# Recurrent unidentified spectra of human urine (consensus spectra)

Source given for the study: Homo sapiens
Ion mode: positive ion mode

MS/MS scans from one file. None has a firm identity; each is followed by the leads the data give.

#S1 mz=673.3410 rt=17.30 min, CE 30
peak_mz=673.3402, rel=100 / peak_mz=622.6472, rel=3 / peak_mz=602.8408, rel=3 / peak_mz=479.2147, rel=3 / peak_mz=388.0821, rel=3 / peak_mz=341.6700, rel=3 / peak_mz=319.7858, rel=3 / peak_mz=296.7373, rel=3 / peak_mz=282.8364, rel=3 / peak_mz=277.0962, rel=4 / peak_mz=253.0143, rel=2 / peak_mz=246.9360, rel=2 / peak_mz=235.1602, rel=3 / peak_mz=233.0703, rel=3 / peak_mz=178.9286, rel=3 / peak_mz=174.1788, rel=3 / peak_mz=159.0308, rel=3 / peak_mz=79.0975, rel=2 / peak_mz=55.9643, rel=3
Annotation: Ion formula probably C28H58KO15+. This ion alone may not settle the call.

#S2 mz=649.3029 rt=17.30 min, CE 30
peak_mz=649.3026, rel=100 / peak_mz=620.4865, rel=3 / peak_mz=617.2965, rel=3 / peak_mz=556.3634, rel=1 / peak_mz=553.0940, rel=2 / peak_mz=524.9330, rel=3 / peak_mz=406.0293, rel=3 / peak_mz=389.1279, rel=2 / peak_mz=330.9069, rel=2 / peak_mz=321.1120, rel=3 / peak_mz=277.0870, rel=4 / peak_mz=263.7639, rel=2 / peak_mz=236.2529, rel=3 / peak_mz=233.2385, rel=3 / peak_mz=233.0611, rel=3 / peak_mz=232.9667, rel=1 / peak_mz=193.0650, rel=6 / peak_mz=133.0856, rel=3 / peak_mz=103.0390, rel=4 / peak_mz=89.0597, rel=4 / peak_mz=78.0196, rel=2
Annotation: By mass alone: 103.0390 C4H7O3+, 89.0597 C4H9O2+. Often a marker: 89.0597 (polyethylene glycol unit); isomers are possible.

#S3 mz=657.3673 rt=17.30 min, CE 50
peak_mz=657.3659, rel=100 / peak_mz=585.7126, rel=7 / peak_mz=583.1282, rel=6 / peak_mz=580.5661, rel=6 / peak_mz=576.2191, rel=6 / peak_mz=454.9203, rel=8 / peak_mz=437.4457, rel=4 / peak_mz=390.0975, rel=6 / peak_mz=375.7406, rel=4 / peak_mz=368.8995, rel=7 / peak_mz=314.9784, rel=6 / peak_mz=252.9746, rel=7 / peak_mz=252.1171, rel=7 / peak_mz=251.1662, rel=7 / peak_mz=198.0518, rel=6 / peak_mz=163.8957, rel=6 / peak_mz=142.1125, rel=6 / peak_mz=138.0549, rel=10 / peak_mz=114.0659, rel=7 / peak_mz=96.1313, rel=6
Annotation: Ion formula probably C28H58NaO15+. This ion alone may not settle the call.

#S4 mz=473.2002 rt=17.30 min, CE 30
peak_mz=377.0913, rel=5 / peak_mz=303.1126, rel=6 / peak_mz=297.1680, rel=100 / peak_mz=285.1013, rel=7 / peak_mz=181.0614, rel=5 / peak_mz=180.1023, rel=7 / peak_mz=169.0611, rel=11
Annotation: Ion formula probably C20H34NaO11+.
Assigned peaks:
297.1680 = C14H26NaO5+

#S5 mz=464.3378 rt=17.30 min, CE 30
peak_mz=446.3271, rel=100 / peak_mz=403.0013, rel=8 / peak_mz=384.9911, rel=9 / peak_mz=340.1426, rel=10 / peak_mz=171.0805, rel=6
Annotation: Candidate ion formulas, none certain: C27H46NO5+, score 0.78. Top candidate: [M+H]+ of C27H45NO5. Under C27H46NO5+: peaks explained: 446.3271 C27H44NO4+, 171.0805 C12H11O+. Mass differences fit H2O to 446.3271.

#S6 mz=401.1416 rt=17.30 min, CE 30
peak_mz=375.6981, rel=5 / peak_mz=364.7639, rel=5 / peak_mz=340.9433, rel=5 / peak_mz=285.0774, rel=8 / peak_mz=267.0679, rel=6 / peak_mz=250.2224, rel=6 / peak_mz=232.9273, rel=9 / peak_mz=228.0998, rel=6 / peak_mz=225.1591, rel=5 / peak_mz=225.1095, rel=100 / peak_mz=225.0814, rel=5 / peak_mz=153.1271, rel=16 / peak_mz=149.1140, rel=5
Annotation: Likely formula C16H26O10 ([M+Na]+, ion C16H26NaO10+). This scan alone may not settle the call.
Assigned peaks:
225.1095 = C10H18NaO4+
153.1271 = C10H17O+

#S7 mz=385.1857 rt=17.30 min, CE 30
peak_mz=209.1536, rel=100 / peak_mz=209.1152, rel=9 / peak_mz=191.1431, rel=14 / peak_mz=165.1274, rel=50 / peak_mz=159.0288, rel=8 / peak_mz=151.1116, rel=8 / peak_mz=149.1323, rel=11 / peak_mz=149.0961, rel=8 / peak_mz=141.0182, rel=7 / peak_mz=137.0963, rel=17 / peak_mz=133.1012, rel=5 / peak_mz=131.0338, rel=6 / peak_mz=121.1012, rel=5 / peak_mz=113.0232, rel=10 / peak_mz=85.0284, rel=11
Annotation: Likely formula C19H28O8 ([M+H]+, ion C19H29O8+).
Assigned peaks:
209.1536 = C13H21O2+
191.1431 = C13H19O+
165.1274 = C11H17O+
159.0288 = C6H7O5+
151.1116 = C10H15O+
149.1323 = C11H17+
149.0961 = C10H13O+
141.0182 = C6H5O4+
137.0963 = C9H13O+
133.1012 = C10H13+
131.0338 = C5H7O4+
121.1012 = C9H13+
113.0232 = C5H5O3+
85.0284 = C4H5O2+

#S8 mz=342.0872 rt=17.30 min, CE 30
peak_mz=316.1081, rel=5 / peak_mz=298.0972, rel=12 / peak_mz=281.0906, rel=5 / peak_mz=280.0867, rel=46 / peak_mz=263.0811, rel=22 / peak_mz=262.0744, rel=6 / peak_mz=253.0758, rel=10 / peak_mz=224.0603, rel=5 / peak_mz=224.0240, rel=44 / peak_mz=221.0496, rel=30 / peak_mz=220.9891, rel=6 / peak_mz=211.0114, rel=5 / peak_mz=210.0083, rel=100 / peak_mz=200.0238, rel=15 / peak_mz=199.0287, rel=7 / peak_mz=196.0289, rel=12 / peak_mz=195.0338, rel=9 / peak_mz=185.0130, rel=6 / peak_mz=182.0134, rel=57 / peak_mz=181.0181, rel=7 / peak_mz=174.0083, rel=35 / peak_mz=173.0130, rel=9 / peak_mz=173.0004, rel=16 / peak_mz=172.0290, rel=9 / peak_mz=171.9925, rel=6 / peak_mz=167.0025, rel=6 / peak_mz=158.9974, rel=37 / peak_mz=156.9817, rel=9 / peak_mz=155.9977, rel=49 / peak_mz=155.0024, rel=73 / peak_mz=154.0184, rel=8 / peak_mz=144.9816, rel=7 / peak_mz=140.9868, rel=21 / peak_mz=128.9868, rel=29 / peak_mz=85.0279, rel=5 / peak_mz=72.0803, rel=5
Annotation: Likely metal adduct ion.

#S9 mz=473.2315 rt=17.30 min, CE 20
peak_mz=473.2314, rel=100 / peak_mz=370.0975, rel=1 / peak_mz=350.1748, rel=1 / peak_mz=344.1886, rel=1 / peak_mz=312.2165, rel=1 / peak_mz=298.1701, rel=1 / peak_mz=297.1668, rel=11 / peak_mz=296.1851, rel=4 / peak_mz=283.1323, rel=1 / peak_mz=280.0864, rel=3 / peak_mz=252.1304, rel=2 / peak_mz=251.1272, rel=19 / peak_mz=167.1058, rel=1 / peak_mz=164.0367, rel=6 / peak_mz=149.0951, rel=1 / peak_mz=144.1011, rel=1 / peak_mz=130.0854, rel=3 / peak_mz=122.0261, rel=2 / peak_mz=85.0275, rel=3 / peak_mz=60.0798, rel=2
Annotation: Ion formula probably C22H37N2O7S+. This scan alone may not settle the call.
Assigned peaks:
473.2314 = C22H37N2O7S+ precursor
344.1886 = C17H30NO4S+
312.2165 = C17H30NO4+
283.1323 = C10H23N2O5S+
251.1272 = C14H19O4+

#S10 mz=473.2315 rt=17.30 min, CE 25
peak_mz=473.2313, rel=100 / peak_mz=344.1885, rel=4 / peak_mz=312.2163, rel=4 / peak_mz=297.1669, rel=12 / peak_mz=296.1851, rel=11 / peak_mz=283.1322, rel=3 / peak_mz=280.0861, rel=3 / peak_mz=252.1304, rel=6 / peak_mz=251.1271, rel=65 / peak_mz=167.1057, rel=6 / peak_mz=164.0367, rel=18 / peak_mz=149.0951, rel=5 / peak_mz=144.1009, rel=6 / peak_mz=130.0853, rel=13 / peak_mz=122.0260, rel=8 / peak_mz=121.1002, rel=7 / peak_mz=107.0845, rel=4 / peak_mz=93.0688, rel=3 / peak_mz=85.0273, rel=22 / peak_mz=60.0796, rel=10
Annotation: Ion formula probably C22H37N2O7S+.

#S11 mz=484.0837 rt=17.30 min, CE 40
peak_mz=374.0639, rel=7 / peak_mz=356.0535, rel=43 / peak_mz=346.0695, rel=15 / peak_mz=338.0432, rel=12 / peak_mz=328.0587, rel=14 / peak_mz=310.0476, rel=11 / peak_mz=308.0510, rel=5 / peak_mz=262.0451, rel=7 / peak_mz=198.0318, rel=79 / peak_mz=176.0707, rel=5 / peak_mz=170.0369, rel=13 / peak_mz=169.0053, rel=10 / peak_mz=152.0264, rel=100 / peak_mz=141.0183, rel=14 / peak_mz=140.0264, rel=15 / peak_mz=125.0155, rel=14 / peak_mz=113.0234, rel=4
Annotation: [M+H]+ of C21H22ClNO8S; probably O=C(O)C1OC(OC(=O)C(c2ccccc2Cl)N2CCc3sccc3C2)C(O)C(O)C1O or a near isomer. Class: Organooxygen compounds.
Structure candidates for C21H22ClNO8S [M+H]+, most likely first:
O=C(O)C1OC(OC(=O)C(c2ccccc2Cl)N2CCc3sccc3C2)C(O)C(O)C1O, p=72%
something else, p=28%
Assigned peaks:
374.0639 = C15H17ClNO8+
356.0535 = C15H15ClNO7+
346.0695 = C14H17ClNO7+
338.0432 = C15H13ClNO6+
328.0587 = C14H15ClNO6+
310.0476 = C14H13ClNO5+
308.0510 = C15H15ClNO2S+
262.0451 = C14H13ClNS+
198.0318 = C9H9ClNO2+
176.0707 = C10H10NO2+
170.0369 = C8H9ClNO+
169.0053 = C8H6ClO2+
152.0264 = C8H7ClN+
141.0183 = C6H5O4+
140.0264 = C7H7ClN+
125.0155 = C7H6Cl+
113.0234 = C5H5O3+

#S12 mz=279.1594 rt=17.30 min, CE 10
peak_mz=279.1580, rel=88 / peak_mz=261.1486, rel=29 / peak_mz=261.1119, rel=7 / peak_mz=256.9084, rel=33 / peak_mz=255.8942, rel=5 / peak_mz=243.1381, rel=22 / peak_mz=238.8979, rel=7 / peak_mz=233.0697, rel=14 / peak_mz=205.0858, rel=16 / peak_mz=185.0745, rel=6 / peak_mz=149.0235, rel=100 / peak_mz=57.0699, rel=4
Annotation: Likely formula C16H22O4 ([M+H]+, ion C16H23O4+). Class: Benzene and substituted derivatives.
Structure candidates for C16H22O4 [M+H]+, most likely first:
Dibutyl phthalate, CCCCOC(=O)c1ccccc1C(=O)OCCCC, p=44%
Butyl isobutyl phthalate, CCCCOC(=O)c1ccccc1C(=O)OCC(C)C, p=7%
Diisobutyl phthalate, CC(C)COC(=O)c1ccccc1C(=O)OCC(C)C, p=4%
something else, p=45%
Assigned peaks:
279.1580 = C16H23O4+ precursor
261.1486 = C16H21O3+ loss of H2O
243.1381 = C16H19O2+ loss of 2 H2O
205.0858 = C12H13O3+ loss of C4H10O
149.0235 = C8H5O3+
57.0699 = C4H9+

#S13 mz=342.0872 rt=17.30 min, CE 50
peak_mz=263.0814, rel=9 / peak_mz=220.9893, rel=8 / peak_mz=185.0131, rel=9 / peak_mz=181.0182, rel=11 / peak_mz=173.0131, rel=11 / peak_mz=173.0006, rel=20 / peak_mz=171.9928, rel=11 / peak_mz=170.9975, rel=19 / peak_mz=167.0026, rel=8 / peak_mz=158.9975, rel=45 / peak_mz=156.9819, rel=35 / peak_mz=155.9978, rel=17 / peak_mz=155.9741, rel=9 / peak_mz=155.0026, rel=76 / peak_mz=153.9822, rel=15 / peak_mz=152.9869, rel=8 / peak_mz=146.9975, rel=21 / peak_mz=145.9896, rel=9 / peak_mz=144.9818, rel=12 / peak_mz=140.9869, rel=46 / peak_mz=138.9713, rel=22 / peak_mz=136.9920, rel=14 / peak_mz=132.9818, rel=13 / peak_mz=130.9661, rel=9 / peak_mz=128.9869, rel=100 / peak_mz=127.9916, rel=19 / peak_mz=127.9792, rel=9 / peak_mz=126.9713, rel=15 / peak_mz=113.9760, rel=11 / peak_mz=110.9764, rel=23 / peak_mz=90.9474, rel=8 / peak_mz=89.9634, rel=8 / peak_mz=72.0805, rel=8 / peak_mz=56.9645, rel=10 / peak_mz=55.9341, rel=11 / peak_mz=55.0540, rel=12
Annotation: Candidate ion formulas, none certain: C11H22NO7P2+, score 0.10. By mass alone: 72.0805 C4H10N+, 55.0540 C4H7+.

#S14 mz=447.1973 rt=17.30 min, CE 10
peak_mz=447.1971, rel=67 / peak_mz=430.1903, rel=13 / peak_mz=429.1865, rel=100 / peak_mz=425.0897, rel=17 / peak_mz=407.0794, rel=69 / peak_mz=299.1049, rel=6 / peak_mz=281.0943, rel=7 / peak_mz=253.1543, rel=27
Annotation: Ion formula probably C19H31N2O10+. This scan alone may not settle the call.
Assigned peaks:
447.1971 = C19H31N2O10+ precursor
429.1865 = C19H29N2O9+ loss of H2O
253.1543 = C13H21N2O3+

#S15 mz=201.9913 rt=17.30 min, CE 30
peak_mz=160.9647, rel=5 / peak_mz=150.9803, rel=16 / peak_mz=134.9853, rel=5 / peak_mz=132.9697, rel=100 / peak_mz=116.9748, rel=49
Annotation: Likely inorganic or metal-containing ion.
